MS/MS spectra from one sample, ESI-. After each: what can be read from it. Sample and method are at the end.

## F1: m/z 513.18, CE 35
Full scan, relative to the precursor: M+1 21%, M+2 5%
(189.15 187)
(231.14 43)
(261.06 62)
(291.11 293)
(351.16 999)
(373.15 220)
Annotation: The ion is C20H33O15-. A better scan would help confirm this. It comes off at 29.3 min.

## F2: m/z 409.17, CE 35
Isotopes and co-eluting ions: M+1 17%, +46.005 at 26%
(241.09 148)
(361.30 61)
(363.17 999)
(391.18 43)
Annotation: The ion is C17H29O11-. A better scan would help confirm this. It comes off at 29.5 min.

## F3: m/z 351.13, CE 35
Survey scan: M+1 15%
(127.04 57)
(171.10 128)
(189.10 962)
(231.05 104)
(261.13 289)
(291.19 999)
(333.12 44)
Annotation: The ion is C14H23O10-. A better scan would help confirm this. It comes off at 29.5 min.

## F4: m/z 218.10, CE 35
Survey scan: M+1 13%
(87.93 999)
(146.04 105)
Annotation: Best ion formula, uncertain: C9H16NO5-. A better scan would help confirm this. It comes off at 29.5 min.

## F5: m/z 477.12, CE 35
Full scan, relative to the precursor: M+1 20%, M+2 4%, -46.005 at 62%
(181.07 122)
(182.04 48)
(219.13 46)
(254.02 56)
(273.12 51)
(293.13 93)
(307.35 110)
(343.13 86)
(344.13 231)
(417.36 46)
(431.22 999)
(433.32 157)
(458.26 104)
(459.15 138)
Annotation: Best ion formula, uncertain: C19H25O14-. A better scan would help confirm this. It comes off at 29.6 min.

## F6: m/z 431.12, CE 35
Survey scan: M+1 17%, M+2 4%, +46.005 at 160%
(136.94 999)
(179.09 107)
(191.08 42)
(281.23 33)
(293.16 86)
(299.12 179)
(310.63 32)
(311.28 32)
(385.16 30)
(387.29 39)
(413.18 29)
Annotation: The ion is C18H23O12-. A better scan would help confirm this. It comes off at 29.6 min.

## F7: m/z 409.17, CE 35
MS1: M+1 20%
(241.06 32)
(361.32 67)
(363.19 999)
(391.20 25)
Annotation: Best ion formula, uncertain: C17H29O11-. A better scan would help confirm this. It comes off at 29.6 min.

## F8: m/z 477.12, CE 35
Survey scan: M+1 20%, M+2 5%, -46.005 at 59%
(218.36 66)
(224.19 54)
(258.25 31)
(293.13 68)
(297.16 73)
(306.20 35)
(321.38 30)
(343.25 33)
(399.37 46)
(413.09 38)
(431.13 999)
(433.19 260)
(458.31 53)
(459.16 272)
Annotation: Best ion formula, uncertain: C19H25O14-. A better scan would help confirm this. It comes off at 29.7 min.

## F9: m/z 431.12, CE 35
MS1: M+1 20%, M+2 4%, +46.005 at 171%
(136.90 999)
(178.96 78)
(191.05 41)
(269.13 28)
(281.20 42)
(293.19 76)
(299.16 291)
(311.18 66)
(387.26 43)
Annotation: The ion is C18H23O12-. A better scan would help confirm this. It comes off at 29.7 min.

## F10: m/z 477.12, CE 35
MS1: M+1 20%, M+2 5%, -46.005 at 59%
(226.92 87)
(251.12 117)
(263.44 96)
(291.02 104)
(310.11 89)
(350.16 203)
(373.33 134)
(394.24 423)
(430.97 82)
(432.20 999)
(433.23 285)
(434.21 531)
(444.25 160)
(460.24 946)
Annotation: Best ion formula, uncertain: C19H25O14-. A better scan would help confirm this. It comes off at 29.7 min.

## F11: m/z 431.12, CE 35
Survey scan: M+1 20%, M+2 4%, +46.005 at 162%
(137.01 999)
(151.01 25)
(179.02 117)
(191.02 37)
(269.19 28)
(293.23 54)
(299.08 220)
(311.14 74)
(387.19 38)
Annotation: The ion is C18H23O12-. A better scan would help confirm this. It comes off at 29.8 min.

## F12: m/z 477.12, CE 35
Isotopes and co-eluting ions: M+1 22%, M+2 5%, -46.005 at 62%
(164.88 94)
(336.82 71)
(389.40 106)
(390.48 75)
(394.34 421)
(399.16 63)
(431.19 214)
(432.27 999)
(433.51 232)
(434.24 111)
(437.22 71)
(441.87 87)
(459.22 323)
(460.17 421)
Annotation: Best ion formula, uncertain: C19H25O14-. A better scan would help confirm this. It comes off at 29.8 min.

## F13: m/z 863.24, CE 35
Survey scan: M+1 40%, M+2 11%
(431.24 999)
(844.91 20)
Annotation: C36H47O24-; most likely C18H24O12 as [2M-H]-. No structure assigned. Another ion of the same compound would help confirm this. Estimated probability 0.88. It comes off at 29.8 min.

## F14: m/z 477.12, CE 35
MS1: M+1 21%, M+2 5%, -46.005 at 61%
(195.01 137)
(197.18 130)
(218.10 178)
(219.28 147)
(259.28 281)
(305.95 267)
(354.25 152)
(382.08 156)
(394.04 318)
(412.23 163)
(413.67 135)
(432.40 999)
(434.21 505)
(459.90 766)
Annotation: Best ion formula, uncertain: C19H25O14-. A better scan would help confirm this. It comes off at 29.9 min.

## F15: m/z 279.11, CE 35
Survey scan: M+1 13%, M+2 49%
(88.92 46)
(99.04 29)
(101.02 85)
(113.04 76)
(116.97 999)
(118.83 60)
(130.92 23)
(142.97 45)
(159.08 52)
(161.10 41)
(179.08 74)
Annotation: The ion is C11H19O8-. A better scan would help confirm this. It comes off at 29.9 min.

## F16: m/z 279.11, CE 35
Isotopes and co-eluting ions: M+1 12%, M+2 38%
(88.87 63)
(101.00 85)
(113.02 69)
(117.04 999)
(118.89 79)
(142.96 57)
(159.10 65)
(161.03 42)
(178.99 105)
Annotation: The ion is C11H19O8-. A better scan would help confirm this. It comes off at 30.0 min.

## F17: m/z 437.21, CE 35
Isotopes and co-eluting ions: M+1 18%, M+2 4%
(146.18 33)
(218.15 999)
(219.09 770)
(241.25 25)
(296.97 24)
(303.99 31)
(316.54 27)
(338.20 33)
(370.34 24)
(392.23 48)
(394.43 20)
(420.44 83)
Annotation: Tentatively pantothenic acid, CC(C)(CO)C(O)C(=O)NCCC(=O)O or a related isomer (C9H17NO5, [2M-H]-). Another ion of the same compound would help confirm this. Estimated probability 0.53. It comes off at 30.0 min.

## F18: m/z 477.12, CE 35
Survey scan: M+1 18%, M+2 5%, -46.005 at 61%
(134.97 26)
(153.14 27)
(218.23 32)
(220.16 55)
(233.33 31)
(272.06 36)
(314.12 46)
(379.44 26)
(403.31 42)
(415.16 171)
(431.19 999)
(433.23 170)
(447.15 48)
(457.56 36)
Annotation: Best ion formula, uncertain: C19H25O14-. Another ion of the same compound would help confirm this. It comes off at 30.1 min.

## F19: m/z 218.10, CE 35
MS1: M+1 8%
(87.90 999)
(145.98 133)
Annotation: Best ion formula, uncertain: C9H16NO5-. A better scan would help confirm this. It comes off at 30.1 min.

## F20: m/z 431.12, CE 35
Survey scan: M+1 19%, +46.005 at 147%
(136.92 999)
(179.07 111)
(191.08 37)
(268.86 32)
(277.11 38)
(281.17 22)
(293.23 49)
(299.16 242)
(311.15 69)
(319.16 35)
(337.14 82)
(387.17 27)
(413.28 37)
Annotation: The ion is C18H23O12-. A better scan would help confirm this. It comes off at 30.1 min.

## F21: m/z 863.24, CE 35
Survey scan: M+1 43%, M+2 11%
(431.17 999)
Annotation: The ion is C36H47O24-. Another ion of the same compound would help confirm this. It comes off at 30.2 min.

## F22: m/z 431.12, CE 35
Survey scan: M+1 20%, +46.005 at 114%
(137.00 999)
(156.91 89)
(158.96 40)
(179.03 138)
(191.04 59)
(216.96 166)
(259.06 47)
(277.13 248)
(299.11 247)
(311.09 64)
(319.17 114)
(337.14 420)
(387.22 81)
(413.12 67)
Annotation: The ion is C18H23O12-. A better scan would help confirm this. It comes off at 30.2 min.

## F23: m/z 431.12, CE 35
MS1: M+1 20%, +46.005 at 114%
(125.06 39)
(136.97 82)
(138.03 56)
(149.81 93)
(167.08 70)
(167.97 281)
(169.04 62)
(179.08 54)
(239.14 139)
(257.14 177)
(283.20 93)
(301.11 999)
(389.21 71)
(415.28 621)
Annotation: The ion is C18H23O12-. A better scan would help confirm this. It comes off at 30.2 min.

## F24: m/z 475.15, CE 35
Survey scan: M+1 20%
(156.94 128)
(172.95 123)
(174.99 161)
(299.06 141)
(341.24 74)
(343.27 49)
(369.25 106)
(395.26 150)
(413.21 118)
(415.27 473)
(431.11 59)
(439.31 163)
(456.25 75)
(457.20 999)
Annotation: The ion is C20H27O13-. A better scan would help confirm this. It comes off at 30.2 min.

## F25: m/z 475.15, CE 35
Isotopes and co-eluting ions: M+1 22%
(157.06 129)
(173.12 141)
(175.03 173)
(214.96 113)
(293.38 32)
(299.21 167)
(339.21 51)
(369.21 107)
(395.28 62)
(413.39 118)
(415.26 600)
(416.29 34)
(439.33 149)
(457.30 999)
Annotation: The ion is C20H27O13-. A better scan would help confirm this. It comes off at 30.3 min.

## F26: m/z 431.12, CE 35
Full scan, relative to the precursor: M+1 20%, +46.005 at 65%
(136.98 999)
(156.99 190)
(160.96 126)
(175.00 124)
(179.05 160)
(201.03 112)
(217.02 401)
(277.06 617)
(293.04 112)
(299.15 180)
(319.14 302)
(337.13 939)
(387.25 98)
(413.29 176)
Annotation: The ion is C18H23O12-. A better scan would help confirm this. It comes off at 30.3 min.

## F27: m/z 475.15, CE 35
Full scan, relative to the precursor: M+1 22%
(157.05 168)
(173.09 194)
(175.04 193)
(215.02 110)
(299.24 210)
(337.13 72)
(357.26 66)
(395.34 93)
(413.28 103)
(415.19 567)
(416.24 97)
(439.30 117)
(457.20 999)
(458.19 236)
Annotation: The ion is C20H27O13-. A better scan would help confirm this. It comes off at 30.3 min.

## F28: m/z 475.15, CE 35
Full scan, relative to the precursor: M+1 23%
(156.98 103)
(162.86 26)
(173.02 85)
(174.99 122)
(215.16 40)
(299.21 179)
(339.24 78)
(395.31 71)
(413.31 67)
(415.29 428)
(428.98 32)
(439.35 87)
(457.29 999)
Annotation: The ion is C20H27O13-. A better scan would help confirm this. It comes off at 30.4 min.

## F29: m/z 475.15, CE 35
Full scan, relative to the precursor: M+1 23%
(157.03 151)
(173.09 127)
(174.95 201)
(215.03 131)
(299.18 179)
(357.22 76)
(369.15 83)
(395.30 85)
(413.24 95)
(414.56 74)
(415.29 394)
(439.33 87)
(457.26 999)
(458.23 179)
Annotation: The ion is C20H27O13-. A better scan would help confirm this. It comes off at 30.4 min.

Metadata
Listed for the study as a whole: Petroselinum crispum, blank sample
MS platform: LTQ-FT (Thermo Fisher Scientific)
This injection: treatment: cultivation shelf grown; tissue: root; cultivar: Paramount
Study: LC-MS analysis of parsley
